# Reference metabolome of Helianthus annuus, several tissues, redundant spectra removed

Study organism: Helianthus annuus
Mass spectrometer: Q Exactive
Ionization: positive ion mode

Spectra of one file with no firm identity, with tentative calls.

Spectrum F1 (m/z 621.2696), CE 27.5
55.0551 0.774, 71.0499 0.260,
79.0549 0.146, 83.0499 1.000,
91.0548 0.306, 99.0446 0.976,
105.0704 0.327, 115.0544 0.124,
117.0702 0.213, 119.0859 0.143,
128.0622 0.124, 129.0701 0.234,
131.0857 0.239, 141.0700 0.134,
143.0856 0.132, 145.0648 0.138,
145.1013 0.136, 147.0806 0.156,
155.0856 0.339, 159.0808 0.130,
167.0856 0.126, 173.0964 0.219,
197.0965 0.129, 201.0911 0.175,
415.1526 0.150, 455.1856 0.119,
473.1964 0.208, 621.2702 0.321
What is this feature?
Ion formula probably C35H41O10+.
Peak assignments: 55.0551 = C4H7+; 71.0499 = C4H7O+; 79.0549 = C6H7+; 83.0499 = C5H7O+; 91.0548 = C7H7+; 99.0446 = C5H7O2+; 105.0704 = C8H9+; 115.0544 = C9H7+; 117.0702 = C9H9+; 119.0859 = C9H11+; 128.0622 = C10H8+•; 129.0701 = C10H9+; 131.0857 = C10H11+; 141.0700 = C11H9+; 143.0856 = C11H11+; 145.0648 = C10H9O+; 145.1013 = C11H13+; 147.0806 = C10H11O+; 155.0856 = C12H11+; 159.0808 = C11H11O+; 167.0856 = C13H11+; 173.0964 = C12H13O+; 197.0965 = C14H13O+; 201.0911 = C13H13O2+; 455.1856 = C29H27O5+; 473.1964 = C29H29O6+; 621.2702 = C35H41O10+ (precursor)

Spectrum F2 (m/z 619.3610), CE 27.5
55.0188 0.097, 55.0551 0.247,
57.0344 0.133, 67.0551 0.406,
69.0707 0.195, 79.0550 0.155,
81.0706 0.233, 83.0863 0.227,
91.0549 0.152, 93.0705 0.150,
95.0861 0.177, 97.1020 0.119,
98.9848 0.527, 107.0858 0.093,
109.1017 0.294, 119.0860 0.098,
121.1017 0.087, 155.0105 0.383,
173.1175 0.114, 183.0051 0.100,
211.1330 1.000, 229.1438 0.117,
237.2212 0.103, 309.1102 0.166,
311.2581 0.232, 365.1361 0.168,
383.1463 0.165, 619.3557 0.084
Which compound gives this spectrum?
Fragments with one fitting formula: 173.1175 C9H17O3+, 121.1017 C9H13+, 119.0860 C9H11+, 109.1017 C8H13+, 107.0858 C8H11+, 97.1020 C7H13+, 95.0861 C7H11+, 93.0705 C7H9+, 91.0549 C7H7+, 83.0863 C6H11+, 81.0706 C6H9+. Commonly read as 91.0549 (benzyl or tropylium), though other structures fit. No formula scored well. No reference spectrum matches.

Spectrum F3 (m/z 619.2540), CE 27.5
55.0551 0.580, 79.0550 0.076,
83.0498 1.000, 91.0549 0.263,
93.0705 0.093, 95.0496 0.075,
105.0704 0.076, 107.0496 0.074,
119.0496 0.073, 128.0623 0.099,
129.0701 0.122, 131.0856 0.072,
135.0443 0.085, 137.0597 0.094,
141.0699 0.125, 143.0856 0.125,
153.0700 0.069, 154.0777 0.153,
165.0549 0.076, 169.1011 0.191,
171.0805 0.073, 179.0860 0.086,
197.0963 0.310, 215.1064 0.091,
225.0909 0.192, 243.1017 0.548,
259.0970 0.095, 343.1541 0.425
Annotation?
Ion formula probably C35H39O10+.
Possible structures for C35H40O11 [M+H-H2O]+ (probability): chloramultilide D, CC=C(C)C(=O)OCC1(O)C2CC2C2(C)C3CC4(O)C5=C(C6=C(C)C(=O)OC6(O)C(O)C5(C)C5CC54)C34OC(=O)C(CO)=C4CC12, p=0.10; none of these, p=0.90
Peak assignments: 55.0551 = C4H7+; 79.0550 = C6H7+; 83.0498 = C5H7O+; 91.0549 = C7H7+; 93.0705 = C7H9+; 95.0496 = C6H7O+; 105.0704 = C8H9+; 107.0496 = C7H7O+; 119.0496 = C8H7O+; 129.0701 = C10H9+; 131.0856 = C10H11+; 135.0443 = C8H7O2+; 137.0597 = C8H9O2+; 141.0699 = C11H9+; 143.0856 = C11H11+; 153.0700 = C12H9+; 154.0777 = C12H10+•; 165.0549 = C9H9O3+; 169.1011 = C13H13+; 171.0805 = C12H11O+; 179.0860 = C14H11+; 197.0963 = C14H13O+; 215.1064 = C14H15O2+; 225.0909 = C15H13O2+; 243.1017 = C15H15O3+; 259.0970 = C15H15O4+; 343.1541 = C20H23O5+

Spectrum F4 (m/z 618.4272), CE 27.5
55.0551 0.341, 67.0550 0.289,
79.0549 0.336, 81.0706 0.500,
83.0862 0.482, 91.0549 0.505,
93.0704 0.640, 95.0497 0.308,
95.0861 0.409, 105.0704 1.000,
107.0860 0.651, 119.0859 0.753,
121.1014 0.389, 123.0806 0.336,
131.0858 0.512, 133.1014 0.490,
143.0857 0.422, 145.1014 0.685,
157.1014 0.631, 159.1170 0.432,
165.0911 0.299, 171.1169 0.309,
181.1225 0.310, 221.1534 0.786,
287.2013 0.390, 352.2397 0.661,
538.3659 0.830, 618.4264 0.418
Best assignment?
Fragments with one fitting formula: 171.1169 C13H15+, 159.1170 C12H15+, 157.1014 C12H13+, 145.1014 C11H13+, 143.0857 C11H11+, 133.1014 C10H13+, 131.0858 C10H11+, 123.0806 C8H11O+, 121.1014 C9H13+, 119.0859 C9H11+, 107.0860 C8H11+, 105.0704 C8H9+, 95.0861 C7H11+, 95.0497 C6H7O+, 93.0704 C7H9+, 91.0549 C7H7+, 83.0862 C6H11+, 81.0706 C6H9+, 79.0549 C6H7+. Commonly read as 91.0549 (benzyl or tropylium), though other structures fit. Formula candidates: C38H56N3O4+ (96% of fragment height). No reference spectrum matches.

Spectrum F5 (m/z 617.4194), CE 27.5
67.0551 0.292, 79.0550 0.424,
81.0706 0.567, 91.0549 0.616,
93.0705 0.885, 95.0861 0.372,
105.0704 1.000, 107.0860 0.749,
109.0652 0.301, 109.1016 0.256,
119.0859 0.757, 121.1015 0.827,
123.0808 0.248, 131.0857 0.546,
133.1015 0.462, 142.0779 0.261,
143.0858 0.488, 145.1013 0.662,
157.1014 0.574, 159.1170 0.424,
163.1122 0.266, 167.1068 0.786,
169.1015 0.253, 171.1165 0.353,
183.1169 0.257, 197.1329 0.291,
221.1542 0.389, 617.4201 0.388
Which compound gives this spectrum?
Ion formula probably C40H57O5+.
Peak assignments: 67.0551 = C5H7+; 79.0550 = C6H7+; 81.0706 = C6H9+; 91.0549 = C7H7+; 93.0705 = C7H9+; 95.0861 = C7H11+; 105.0704 = C8H9+; 107.0860 = C8H11+; 109.0652 = C7H9O+; 109.1016 = C8H13+; 119.0859 = C9H11+; 121.1015 = C9H13+; 123.0808 = C8H11O+; 131.0857 = C10H11+; 133.1015 = C10H13+; 142.0779 = C11H10+•; 143.0858 = C11H11+; 145.1013 = C11H13+; 157.1014 = C12H13+; 159.1170 = C12H15+; 163.1122 = C11H15O+; 167.1068 = C10H15O2+; 169.1015 = C13H13+; 171.1165 = C13H15+; 183.1169 = C14H15+; 197.1329 = C15H17+; 221.1542 = C14H21O2+; 617.4201 = C40H57O5+ (precursor)

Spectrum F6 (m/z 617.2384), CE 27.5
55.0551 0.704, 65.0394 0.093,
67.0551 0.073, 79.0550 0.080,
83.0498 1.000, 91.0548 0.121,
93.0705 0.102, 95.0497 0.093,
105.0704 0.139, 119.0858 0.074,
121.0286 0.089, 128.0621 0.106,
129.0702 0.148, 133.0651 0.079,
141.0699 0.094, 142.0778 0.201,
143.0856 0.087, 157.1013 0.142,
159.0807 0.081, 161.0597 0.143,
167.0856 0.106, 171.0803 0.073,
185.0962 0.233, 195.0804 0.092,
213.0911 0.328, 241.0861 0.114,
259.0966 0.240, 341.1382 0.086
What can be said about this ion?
Fragments with one fitting formula: 157.1013 C12H13+, 143.0856 C11H11+, 141.0699 C11H9+, 129.0702 C10H9+, 119.0858 C9H11+, 105.0704 C8H9+, 95.0497 C6H7O+, 93.0705 C7H9+, 91.0548 C7H7+, 83.0498 C5H7O+. No formula scored well. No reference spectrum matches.

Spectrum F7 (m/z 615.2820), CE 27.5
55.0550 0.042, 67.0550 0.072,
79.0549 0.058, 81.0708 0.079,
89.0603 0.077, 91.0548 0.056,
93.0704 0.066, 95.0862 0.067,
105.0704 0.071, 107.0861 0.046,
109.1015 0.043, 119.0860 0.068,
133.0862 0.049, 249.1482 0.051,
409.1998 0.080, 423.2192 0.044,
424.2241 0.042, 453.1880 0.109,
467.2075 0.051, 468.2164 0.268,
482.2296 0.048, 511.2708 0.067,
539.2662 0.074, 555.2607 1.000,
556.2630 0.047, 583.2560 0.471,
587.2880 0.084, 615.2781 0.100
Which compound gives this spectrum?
Ion C34H39N4O7+, likely [M+H]+ of C34H38N4O7; structure open.
Peak assignments: 55.0550 = C4H7+; 67.0550 = C5H7+; 79.0549 = C6H7+; 81.0708 = C6H9+; 91.0548 = C7H7+; 93.0704 = C7H9+; 95.0862 = C7H11+; 105.0704 = C8H9+; 107.0861 = C8H11+; 109.1015 = C8H13+; 119.0860 = C9H11+; 424.2241 = C24H30N3O4+; 467.2075 = C27H31O7+; 482.2296 = C26H32N3O6+; 539.2662 = C32H35N4O4+; 555.2607 = C32H35N4O5+; 583.2560 = C33H35N4O6+; 587.2880 = C33H39N4O6+; 615.2781 = C34H39N4O7+ (precursor)

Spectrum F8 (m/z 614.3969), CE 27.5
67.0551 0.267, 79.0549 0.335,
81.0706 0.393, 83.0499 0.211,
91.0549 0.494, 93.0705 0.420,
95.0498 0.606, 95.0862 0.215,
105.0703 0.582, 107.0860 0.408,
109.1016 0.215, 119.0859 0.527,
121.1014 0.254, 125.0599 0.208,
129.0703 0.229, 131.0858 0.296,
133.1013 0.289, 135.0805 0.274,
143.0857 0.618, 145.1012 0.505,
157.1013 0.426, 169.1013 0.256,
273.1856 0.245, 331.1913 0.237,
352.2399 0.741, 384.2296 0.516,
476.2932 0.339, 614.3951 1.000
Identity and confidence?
Fragments with one fitting formula: 169.1013 C13H13+, 157.1013 C12H13+, 145.1012 C11H13+, 143.0857 C11H11+, 135.0805 C9H11O+, 133.1013 C10H13+, 131.0858 C10H11+, 129.0703 C10H9+, 125.0599 C7H9O2+, 121.1014 C9H13+, 119.0859 C9H11+, 109.1016 C8H13+, 107.0860 C8H11+, 105.0703 C8H9+, 95.0862 C7H11+, 95.0498 C6H7O+, 93.0705 C7H9+, 91.0549 C7H7+, 83.0499 C5H7O+, 81.0706 C6H9+, 79.0549 C6H7+. Commonly read as 91.0549 (benzyl or tropylium), though other structures fit. Formula candidates: C36H57NO5P+ (96% of fragment height). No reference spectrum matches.
